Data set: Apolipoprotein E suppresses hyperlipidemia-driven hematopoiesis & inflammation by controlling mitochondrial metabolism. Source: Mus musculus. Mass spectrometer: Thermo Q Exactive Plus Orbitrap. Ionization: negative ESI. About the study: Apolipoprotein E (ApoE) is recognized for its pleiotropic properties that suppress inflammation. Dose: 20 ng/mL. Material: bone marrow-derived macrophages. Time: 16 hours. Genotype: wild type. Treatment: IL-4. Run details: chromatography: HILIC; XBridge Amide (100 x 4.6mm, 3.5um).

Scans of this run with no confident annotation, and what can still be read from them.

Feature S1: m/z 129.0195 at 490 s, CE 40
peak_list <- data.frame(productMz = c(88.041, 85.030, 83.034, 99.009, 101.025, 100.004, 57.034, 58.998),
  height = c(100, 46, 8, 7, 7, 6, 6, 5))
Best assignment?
Precursor loses CO2 to 85.030. Ion formula C5H5O4-; adduct and structure open. The spectrum may be mixed.

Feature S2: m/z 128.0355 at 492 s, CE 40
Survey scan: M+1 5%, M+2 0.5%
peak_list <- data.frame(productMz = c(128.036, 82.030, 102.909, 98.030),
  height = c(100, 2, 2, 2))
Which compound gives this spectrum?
Precursor loses CH2O2 to 82.030. Ion formula C5H6NO3-; adduct and structure open.

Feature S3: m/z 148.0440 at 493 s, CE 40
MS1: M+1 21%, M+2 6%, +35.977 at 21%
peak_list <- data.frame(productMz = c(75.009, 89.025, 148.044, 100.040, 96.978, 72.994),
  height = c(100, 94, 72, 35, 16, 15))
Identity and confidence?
Precursor loses CH4S to 100.040. By mass alone: 100.040 C4H6NO2-. Formula: undetermined. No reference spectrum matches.

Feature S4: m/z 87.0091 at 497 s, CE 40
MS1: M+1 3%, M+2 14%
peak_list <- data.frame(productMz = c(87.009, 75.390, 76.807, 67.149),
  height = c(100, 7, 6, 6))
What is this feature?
Ion formula C3H3O3-; adduct and structure open. A better scan would help confirm this.

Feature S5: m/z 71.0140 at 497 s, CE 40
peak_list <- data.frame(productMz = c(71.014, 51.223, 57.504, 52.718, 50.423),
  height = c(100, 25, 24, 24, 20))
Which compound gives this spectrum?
Ion formula C3H3O2-; adduct and structure open. Another ion of the same compound would help confirm this. The spectrum may be mixed.

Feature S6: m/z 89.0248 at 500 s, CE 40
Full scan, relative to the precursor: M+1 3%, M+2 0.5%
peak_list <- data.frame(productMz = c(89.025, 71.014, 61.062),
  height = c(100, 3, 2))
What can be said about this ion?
Precursor loses H2O to 71.014. C3H5O3-; most likely C3H6O3 as [M-H]-. No structure assigned. A better scan would help confirm this. (p = 0.92).
Chance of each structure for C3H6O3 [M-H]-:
- Lactic acid, CC(O)C(=O)O (0.30)
- Glyceraldehyde, O=CC(O)CO (0.21)
- none of these (0.49)

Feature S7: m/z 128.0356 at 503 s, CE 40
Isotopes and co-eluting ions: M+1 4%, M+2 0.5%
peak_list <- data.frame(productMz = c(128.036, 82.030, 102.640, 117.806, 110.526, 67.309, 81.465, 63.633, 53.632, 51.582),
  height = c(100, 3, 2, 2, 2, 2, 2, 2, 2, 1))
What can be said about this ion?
Precursor loses CH2O2 to 82.030. Ion formula C5H6NO3-; adduct and structure open. A better scan would help confirm this.

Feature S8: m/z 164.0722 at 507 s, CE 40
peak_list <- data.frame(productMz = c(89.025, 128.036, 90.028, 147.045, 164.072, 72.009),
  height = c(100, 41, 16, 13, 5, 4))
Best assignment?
Ion formula C9H10NO2-; adduct and structure open. A better scan would help confirm this. Some main peaks are unassigned, so the spectrum may be mixed. The spectrum may be mixed.

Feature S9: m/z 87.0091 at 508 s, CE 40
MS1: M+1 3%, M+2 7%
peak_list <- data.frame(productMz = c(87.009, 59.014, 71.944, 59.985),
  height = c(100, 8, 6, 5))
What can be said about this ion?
Precursor loses CO to 59.014. C3H3O3-; most likely C3H4O3 as [M-H]-. No structure assigned. (p = 0.84).
Chance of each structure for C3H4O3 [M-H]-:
- Pyruvic acid, CC(=O)C(=O)O (0.41)
- 3-Oxopropanoic acid, O=CCC(=O)O (0.04)
- 4-methyldioxetan-3-one, CC1OOC1=O (0.04)
- none of these (0.51)

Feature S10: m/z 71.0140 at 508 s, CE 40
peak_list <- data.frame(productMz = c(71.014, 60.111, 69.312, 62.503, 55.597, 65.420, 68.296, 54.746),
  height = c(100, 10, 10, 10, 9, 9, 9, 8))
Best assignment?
Ion formula C3H3O2-; adduct and structure open. Another ion of the same compound would help confirm this. The spectrum may be mixed.

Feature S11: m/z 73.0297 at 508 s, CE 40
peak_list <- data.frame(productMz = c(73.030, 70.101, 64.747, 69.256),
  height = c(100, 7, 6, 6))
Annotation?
Tentative composition C3H5O2-. A better scan would help confirm this. The spectrum may be mixed.

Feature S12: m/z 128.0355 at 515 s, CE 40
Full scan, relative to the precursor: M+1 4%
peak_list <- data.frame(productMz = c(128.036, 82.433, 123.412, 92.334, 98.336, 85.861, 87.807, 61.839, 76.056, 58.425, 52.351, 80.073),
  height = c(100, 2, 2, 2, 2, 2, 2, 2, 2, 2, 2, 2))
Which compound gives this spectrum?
Ion formula C5H6NO3-; adduct and structure open. A better scan would help confirm this.

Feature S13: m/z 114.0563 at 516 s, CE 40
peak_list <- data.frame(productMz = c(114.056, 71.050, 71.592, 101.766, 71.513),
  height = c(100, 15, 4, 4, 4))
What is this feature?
Precursor loses HNCO to 71.050. C5H8NO2-; most likely C5H9NO2 as [M-H]-. No structure assigned. A better scan would help confirm this. (p = 0.75).
Chance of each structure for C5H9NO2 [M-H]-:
- Allylglycine, C=CCC(N)C(=O)O (0.26)
- none of these (0.74)

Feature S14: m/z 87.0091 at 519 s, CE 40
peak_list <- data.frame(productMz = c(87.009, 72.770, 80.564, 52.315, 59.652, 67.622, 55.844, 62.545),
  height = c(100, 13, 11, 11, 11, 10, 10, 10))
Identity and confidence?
Tentative composition C3H3O3-. A better scan would help confirm this.

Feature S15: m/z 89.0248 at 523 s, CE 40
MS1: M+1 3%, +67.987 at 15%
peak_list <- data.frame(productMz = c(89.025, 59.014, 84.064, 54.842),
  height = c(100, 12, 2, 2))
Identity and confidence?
Precursor loses CH2O to 59.014. Ion formula C3H5O3-; adduct and structure open. A better scan would help confirm this. (p = 0.95).
Chance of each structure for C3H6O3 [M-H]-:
- 2-methyloxirane-2,3-diol, CC1(O)OC1O (0.21)
- Dihydroxyacetone, O=C(CO)CO (0.08)
- cyclopropane-1,1,2-triol, OC1CC1(O)O (0.08)
- Methoxyacetic acid, COCC(=O)O (0.06)
- none of these (0.57)

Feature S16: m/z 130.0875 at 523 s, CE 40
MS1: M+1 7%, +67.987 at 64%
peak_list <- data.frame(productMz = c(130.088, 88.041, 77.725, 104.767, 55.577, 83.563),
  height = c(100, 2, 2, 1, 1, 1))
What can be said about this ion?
Precursor loses C3H6 to 88.041. Ion formula C6H12NO2-; adduct and structure open. A better scan would help confirm this.

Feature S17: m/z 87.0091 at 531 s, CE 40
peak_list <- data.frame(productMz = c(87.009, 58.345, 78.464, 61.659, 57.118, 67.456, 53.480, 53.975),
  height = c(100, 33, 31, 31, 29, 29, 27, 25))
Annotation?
Tentative composition C3H3O3-. A better scan would help confirm this. Some main peaks are unassigned, so the spectrum may be mixed.

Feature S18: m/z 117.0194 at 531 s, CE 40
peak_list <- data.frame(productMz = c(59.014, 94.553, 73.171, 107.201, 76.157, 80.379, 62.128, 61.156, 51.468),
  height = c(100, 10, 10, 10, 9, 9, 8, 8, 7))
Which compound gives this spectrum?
C4H5O4-; most likely C4H6O4 as [M-H]-. No structure assigned. A better scan would help confirm this. (p = 0.83) The spectrum may be mixed.
Chance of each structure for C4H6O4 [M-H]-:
- 2-acetyloxyacetic acid, CC(=O)OCC(=O)O (0.08)
- (1-hydroxy-2-oxoethyl) acetate, CC(=O)OC(O)C=O (0.03)
- none of these (0.89)

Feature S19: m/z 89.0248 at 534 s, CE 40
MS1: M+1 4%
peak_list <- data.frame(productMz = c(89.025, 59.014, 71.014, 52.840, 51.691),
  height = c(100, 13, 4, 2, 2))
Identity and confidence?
Precursor loses H2O to 71.014, CH2O to 59.014. Ion formula C3H5O3-; adduct and structure open. May be an in-source fragment. (p = 1.00)
